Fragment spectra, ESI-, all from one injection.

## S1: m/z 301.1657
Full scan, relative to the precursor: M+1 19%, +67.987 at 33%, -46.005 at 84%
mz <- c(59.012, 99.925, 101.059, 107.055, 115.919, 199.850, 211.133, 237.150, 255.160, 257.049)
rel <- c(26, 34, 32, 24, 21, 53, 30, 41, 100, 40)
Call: The ion is C15H25O6-. Retention time: 1.3 min. CE 21.5.

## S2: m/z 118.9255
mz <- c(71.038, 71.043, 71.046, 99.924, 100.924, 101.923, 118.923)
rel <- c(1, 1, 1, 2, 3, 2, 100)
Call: Reads as inorganic or metal-containing ion. Confidence 0.80. The spectrum may be mixed. Retention time: 1.3 min. CE 21.5.

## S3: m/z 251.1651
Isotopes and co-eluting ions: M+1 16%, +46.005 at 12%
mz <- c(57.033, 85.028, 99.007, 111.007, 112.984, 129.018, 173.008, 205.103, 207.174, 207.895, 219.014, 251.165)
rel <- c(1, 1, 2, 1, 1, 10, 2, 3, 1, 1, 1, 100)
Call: Ion formula probably C15H23O3-. Retention time: 1.3 min. CE 21.5.

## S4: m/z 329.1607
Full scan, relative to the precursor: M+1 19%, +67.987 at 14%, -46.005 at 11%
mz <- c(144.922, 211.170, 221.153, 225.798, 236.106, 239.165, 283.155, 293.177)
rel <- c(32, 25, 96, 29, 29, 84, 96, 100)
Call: The ion is C16H25O7-. Retention time: 1.3 min. CE 21.5.

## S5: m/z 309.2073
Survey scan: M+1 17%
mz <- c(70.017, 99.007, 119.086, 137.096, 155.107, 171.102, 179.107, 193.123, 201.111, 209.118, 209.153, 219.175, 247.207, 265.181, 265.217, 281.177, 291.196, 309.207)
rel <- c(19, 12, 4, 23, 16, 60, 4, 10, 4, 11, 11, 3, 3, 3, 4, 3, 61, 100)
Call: The ion is C18H29O4-. A better scan would help confirm this. Retention time: 1.3 min. CE 21.5.

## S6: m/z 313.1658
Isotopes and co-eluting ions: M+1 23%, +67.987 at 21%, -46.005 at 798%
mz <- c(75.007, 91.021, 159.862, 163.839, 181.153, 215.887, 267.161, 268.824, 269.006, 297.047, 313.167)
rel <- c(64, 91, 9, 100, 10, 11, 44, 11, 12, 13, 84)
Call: Ion formula probably C16H25O6-. Retention time: 1.3 min. CE 21.5.

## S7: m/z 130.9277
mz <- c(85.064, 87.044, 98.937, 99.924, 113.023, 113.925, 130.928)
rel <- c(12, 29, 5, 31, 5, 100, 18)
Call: Reads as inorganic or metal-containing ion. Confidence 0.80. Retention time: 1.3 min. CE 21.5.

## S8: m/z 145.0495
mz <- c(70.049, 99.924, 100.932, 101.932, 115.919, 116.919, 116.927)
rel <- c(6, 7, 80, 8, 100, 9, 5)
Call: Reads as inorganic or metal-containing ion. Confidence 0.80. The spectrum may be mixed. Retention time: 1.4 min. CE 21.5.

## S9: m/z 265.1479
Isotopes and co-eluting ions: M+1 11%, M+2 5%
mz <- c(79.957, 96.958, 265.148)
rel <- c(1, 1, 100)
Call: The ion is C12H25O4S-. A better scan would help confirm this. Retention time: 1.4 min. CE 21.5.

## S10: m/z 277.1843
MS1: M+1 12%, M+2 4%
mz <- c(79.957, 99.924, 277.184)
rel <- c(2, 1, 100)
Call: Ion formula probably C14H29O3S-. A better scan would help confirm this. Confidence 0.70. Retention time: 1.4 min. CE 21.5.
Possible structures for C14H30O3S [M-H]- (probability): tetradecane-1-sulfonic acid, CCCCCCCCCCCCCCS(=O)(=O)O, p=0.22 | not listed, p=0.78

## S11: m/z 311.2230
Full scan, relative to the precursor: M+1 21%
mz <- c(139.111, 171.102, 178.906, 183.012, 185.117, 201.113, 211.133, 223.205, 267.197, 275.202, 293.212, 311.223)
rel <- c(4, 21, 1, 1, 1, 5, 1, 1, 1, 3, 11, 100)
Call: The ion is C18H31O4-. A better scan would help confirm this. Retention time: 1.4 min. CE 21.5.

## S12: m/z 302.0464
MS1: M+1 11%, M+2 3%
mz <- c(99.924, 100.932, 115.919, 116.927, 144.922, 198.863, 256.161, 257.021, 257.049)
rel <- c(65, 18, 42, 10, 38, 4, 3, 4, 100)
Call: Reads as inorganic or metal-containing ion. Confidence 0.80. Retention time: 1.4 min. CE 21.5.

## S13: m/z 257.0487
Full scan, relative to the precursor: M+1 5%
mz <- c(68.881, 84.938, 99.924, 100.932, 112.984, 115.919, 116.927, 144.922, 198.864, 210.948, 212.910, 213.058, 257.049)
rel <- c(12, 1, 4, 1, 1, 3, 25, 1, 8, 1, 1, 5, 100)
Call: Reads as inorganic or metal-containing ion. Confidence 0.80. Retention time: 1.4 min. CE 21.5.

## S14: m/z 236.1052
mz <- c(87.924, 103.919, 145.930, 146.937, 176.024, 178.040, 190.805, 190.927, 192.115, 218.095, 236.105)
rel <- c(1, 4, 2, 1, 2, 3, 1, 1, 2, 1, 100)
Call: Losses from the precursor: CO2 to 192.115. The spectrum may be mixed. Retention time: 1.4 min. CE 21.5.

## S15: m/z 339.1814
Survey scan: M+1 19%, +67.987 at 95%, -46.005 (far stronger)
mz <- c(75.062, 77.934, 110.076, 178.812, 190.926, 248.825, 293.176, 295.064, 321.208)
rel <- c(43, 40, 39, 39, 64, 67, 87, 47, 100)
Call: Ion formula probably C18H27O6-. Retention time: 1.4 min. CE 21.5.

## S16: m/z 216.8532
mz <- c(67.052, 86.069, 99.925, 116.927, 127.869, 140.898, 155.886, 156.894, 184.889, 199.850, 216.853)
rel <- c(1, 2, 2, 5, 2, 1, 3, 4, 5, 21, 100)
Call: Reads as inorganic or metal-containing ion. Confidence 0.80. Retention time: 1.4 min. CE 21.5.

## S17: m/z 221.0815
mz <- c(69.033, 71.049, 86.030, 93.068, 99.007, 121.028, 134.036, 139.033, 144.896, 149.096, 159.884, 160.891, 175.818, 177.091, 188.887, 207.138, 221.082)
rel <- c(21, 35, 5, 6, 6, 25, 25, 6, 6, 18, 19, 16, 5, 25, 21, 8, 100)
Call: [M-H]- of C12H14O4; best candidate, uncertain: Monobutyl phthalate, CCCCOC(=O)c1ccccc1C(=O)O. The spectrum may be mixed. Retention time: 1.4 min. CE 21.5.

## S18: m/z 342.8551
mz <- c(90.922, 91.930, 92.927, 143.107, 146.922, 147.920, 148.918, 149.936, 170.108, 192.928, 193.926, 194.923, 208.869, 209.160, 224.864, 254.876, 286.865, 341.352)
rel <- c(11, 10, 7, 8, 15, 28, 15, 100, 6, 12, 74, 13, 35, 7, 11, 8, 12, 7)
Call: Reads as inorganic or metal-containing ion. Confidence 0.80. Retention time: 1.4 min. CE 21.5.

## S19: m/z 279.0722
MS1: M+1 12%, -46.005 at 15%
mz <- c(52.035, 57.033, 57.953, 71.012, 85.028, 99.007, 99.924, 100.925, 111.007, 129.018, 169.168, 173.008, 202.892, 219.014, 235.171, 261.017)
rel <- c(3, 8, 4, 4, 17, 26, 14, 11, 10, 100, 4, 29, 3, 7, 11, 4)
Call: The ion is C10H15O9-. Retention time: 1.4 min. CE 21.5.

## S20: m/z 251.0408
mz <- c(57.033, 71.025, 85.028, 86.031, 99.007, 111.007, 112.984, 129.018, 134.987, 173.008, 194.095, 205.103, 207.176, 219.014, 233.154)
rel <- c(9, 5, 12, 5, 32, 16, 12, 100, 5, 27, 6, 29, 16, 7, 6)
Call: The ion is C8H11O9-. The spectrum may be mixed. Retention time: 1.4 min. CE 21.5.

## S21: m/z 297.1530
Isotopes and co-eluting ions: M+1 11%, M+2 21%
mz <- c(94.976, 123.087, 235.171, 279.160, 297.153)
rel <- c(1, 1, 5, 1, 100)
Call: Likely formula C16H26O3S ([M-H]-, ion C16H25O3S-). Likely class: Benzene and substituted derivatives. A better scan would help confirm this. Confidence 0.72. Retention time: 1.4 min. CE 21.5.
Peak assignments: 235.171 = C15H23O2- (loss of CH2OS) | 297.153 = C16H25O3S- (precursor)

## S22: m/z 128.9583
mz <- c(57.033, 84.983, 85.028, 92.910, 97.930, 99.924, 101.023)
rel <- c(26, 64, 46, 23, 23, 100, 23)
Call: Reads as inorganic or metal-containing ion. Confidence 0.80. The spectrum may be mixed. Retention time: 1.4 min. CE 21.5.

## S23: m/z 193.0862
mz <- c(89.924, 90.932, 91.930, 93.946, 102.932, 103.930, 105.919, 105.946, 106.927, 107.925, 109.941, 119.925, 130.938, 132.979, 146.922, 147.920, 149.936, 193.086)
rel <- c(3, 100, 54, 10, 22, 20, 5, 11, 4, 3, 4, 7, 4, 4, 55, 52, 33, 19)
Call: Reads as inorganic or metal-containing ion. Confidence 0.80. The spectrum may be mixed. Retention time: 1.4 min. CE 21.5.

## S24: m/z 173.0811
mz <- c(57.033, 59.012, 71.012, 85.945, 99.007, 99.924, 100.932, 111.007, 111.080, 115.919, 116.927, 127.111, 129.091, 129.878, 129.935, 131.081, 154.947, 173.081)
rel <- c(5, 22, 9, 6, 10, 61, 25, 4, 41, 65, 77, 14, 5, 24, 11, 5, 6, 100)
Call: Reads as inorganic or metal-containing ion. Confidence 0.80. The spectrum may be mixed. Retention time: 1.4 min. CE 21.5.

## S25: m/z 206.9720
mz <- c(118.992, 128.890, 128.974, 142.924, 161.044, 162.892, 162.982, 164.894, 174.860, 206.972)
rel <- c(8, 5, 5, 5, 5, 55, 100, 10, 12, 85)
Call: Reads as inorganic or metal-containing ion. Confidence 0.80. Retention time: 1.4 min. CE 21.5.

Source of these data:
Organism: Solanum lycopersicum
Mass spectrometer: Thermo Q Exactive Plus Orbitrap
Preparation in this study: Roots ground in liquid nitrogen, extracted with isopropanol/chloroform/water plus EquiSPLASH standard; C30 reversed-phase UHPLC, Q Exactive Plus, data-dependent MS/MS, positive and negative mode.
Run details: material: roots; extract: isopropanol/chloroform/methanol lipid extraction; strain: Moneymaker; method: C30 reversed phase, negative mode; treatment: control (no waterlogging)
Dataset: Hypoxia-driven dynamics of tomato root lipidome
